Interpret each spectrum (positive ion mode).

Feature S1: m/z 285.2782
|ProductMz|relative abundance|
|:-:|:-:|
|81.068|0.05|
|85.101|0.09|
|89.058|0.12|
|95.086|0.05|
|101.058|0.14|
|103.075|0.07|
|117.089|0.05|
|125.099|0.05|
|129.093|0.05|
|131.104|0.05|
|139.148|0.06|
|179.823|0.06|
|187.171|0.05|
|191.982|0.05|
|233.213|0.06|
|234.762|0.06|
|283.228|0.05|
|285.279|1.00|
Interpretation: Tentative composition C18H37O2+. RT 500 s.

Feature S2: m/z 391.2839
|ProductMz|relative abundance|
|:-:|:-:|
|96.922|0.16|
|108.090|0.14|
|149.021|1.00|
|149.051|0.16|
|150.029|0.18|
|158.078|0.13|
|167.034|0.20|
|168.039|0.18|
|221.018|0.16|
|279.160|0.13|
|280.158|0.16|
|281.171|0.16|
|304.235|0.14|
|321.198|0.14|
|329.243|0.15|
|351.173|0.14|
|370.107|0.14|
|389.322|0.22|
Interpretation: Tentative composition C24H39O4+. Much of the strong signal is not assigned to this ion. RT 515 s.

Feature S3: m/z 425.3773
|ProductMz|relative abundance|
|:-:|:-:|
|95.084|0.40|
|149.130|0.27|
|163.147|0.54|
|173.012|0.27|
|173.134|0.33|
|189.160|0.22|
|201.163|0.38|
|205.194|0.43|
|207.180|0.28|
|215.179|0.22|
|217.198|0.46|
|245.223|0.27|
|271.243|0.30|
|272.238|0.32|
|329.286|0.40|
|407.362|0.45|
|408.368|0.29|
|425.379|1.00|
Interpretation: Tentative composition C30H49O+. RT 505 s.

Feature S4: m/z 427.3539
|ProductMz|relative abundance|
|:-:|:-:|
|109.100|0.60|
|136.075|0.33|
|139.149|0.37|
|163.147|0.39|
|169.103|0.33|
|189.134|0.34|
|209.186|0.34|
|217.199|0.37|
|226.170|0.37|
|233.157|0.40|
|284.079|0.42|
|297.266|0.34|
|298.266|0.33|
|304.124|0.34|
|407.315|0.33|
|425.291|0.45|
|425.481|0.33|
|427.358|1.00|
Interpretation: Tentative composition C29H47O2+. A better scan would help confirm this. Much of the strong signal is not assigned to this ion. RT 488 s.

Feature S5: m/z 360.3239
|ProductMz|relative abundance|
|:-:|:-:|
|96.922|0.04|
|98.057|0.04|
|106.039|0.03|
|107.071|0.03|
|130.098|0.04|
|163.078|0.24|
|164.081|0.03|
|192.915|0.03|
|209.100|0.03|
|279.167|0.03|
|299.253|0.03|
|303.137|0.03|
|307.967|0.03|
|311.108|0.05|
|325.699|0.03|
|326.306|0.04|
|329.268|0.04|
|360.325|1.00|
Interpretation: Composition C22H43NNaO+; not identified further. Another ion of the same compound would help confirm this. RT 513 s.

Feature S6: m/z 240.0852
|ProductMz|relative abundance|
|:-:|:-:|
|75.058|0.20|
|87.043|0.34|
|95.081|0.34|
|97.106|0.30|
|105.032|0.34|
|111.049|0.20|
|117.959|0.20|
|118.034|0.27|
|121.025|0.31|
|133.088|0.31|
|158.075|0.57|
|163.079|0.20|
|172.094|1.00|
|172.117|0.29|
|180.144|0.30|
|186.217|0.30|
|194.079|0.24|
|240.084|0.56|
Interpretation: Mass differences fit CH2O2 to 194.079. By mass alone: 87.043 C4H7O2+. No formula scored well. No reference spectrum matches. RT 504 s.

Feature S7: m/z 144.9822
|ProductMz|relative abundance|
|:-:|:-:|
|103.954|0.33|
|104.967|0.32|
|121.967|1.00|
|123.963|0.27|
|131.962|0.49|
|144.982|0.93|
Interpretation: Probably not a sample metabolite as such: iron adduct ion, FeC3H7NO2+. A better scan would help confirm this. (p = 0.90). RT 491 s.

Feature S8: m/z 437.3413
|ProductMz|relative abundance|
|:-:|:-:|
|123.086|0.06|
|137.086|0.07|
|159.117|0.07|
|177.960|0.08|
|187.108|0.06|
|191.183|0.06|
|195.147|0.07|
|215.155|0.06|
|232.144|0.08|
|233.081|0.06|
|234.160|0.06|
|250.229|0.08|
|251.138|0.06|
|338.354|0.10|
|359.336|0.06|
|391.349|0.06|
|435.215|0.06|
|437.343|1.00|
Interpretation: Tentative composition C30H45O2+. A better scan would help confirm this. RT 492 s.

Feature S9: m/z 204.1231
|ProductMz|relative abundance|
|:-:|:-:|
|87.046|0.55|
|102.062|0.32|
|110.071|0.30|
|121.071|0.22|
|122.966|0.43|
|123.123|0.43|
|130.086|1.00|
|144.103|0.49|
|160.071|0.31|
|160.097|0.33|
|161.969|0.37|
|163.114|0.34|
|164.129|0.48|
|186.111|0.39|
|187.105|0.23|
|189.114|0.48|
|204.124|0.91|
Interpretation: Tentative composition C9H18NO4+. This spectrum alone may not be enough to confirm it. RT 507 s.

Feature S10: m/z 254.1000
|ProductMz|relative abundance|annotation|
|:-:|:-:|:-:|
|86.062|0.04||
|87.045|0.05|C4H7O2+ loss of C6H10NNaO3|
|105.030|0.04|C5H6NaO+ loss of C5H11NO4|
|117.094|0.04||
|133.085|0.05|C6H13O3+ loss of C4H4NNaO2|
|133.974|0.04||
|139.989|0.04||
|141.982|0.04||
|172.098|0.56|C8H14NO3+ loss of C2H3NaO2|
|172.812|0.04||
|173.101|0.11||
|173.147|0.04||
|178.089|0.03||
|186.107|0.04||
|187.121|0.05||
|194.083|0.05|C10H12NO3+ loss of H5NaO2|
|240.130|0.05||
|254.101|1.00|C10H17NNaO5+ (precursor)|
Interpretation: Tentative composition C10H17NNaO5+. (p = 0.57). RT 498 s.
Structure candidates for C10H17NO5 [M+Na]+, most likely first: 38% 2-[acetyl(2-acetyloxyethyl)amino]ethyl acetate, CC(=O)OCCN(CCOC(C)=O)C(C)=O; 62% something else

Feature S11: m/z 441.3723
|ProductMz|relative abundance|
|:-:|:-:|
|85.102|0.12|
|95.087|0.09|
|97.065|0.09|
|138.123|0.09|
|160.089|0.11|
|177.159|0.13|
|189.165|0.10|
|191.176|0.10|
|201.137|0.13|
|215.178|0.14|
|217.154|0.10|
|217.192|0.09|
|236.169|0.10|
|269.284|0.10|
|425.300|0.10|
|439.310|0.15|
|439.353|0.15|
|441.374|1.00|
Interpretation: Composition C30H49O2+; not identified further. A better scan would help confirm this. RT 498 s.

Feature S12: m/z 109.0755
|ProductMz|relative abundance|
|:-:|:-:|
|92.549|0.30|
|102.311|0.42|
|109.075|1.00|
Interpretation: Tentative composition C6H9N2+. Possibly formed in the source. RT 490 s.

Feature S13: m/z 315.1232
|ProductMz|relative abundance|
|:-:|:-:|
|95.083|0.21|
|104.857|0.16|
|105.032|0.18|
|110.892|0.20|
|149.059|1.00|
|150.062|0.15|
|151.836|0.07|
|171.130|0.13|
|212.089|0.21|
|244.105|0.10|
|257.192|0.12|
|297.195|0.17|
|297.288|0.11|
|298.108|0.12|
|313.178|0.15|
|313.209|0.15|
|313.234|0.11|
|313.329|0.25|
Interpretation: [M+H]+ of C18H18O5; best candidate, uncertain: Diethylene glycol dibenzoate, O=C(OCCOCCOC(=O)c1ccccc1)c1ccccc1. Much of the strong signal is not assigned to this ion. RT 508 s.

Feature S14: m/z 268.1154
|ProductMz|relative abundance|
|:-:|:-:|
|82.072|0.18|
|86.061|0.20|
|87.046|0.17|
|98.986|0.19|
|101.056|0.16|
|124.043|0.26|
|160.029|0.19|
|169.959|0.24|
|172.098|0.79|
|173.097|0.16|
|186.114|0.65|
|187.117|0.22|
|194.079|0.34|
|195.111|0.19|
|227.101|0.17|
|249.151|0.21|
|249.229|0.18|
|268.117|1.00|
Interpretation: By mass alone: 87.046 C4H7O2+, 86.061 C4H8NO+. No formula scored well. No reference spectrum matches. RT 487 s.

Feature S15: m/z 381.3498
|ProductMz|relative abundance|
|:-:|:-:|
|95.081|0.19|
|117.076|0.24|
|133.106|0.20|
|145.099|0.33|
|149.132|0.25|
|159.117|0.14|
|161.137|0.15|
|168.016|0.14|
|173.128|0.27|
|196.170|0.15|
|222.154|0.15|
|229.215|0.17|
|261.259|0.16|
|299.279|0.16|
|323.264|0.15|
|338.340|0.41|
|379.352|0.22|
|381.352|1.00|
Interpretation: Tentative composition C28H45+. A better scan would help confirm this. Much of the strong signal is not assigned to this ion. RT 499 s.

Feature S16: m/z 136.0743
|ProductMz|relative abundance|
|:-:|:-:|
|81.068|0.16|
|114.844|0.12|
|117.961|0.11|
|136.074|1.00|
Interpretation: Tentative composition C6H11NNaO+. Another ion of the same compound would help confirm this. RT 502 s.

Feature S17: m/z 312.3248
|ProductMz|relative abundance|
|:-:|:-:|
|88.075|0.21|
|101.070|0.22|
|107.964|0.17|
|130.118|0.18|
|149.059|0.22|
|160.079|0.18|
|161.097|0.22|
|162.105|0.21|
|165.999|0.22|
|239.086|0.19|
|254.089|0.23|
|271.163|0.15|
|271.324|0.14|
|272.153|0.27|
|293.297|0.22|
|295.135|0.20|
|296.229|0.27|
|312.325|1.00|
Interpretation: By mass alone: 101.070 C4H9N2O+, 88.075 C4H10NO+. No formula scored well. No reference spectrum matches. RT 509 s.

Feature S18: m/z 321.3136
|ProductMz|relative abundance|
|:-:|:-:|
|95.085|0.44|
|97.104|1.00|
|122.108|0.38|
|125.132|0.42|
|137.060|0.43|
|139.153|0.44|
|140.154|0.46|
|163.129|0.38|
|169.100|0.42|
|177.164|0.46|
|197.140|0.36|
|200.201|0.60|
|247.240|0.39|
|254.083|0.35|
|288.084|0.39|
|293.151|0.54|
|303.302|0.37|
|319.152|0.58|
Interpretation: Mass differences fit H2O to 303.302. By mass alone: 125.132 C9H17+. No formula scored well. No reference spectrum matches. RT 512 s.

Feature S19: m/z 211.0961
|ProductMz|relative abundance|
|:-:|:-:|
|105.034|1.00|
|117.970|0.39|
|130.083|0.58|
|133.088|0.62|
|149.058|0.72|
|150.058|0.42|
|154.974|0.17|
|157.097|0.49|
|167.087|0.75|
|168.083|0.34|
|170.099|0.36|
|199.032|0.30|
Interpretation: Tentative composition C11H15O4+. This spectrum alone may not be enough to confirm it. Much of the strong signal is not assigned to this ion. RT 491 s.

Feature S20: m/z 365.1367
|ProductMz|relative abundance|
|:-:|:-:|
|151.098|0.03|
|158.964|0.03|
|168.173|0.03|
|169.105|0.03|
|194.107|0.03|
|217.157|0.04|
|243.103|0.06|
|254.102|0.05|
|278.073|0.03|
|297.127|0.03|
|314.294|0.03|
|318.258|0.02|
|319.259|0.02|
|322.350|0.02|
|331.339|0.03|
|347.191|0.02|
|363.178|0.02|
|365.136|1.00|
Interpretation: Tentative composition C20H22NaO5+. Another ion of the same compound would help confirm this. RT 495 s.

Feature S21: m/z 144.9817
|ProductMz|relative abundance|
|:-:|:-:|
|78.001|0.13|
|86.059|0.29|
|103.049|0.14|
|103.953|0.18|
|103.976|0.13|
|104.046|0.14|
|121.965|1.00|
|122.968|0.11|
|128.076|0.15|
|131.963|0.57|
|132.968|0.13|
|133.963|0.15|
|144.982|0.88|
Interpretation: Reads as inorganic or metal-containing ion. (p = 0.80). RT 514 s.

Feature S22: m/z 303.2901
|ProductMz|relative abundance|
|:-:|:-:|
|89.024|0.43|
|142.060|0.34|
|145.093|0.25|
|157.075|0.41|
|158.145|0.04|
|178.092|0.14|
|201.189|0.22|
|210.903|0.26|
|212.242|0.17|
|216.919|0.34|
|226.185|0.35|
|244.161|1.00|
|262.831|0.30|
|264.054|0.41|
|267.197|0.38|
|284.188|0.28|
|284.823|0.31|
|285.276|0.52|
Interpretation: Tentative composition C18H39O3+. Another ion of the same compound would help confirm this. Much of the strong signal is not assigned to this ion. RT 501 s.

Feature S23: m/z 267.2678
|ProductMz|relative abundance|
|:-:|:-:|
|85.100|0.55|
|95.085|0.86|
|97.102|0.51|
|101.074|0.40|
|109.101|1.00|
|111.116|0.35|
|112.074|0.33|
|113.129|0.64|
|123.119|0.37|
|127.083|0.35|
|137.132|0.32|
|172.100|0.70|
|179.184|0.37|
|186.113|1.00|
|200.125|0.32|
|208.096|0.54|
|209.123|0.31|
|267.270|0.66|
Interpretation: Tentative composition C18H35O+. Much of the strong signal is not assigned to this ion. RT 499 s.

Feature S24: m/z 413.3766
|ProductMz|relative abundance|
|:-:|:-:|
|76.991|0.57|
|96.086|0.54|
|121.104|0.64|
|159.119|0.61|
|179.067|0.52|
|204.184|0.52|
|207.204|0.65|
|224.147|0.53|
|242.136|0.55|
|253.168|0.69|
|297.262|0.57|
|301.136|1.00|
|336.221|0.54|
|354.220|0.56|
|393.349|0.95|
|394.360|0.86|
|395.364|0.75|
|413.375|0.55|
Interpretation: Composition C29H49O+; not identified further. A better scan would help confirm this. Much of the strong signal is not assigned to this ion. RT 484 s.

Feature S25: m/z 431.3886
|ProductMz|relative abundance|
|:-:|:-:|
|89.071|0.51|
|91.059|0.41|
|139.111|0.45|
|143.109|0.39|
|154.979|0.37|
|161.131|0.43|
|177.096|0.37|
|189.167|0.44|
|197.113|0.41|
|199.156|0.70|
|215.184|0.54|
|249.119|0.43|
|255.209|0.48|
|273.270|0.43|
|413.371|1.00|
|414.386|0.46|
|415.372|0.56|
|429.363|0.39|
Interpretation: Tentative composition C29H51O2+. A better scan would help confirm this. Much of the strong signal is not assigned to this ion. RT 488 s.

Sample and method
Organism: Homo sapiens
Instrument: maXis (Bruker Daltonics maXis series)
Study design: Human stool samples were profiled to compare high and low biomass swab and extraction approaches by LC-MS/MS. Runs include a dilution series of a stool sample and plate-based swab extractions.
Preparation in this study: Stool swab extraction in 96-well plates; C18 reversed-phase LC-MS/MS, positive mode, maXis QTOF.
This injection: material: human stool
Study: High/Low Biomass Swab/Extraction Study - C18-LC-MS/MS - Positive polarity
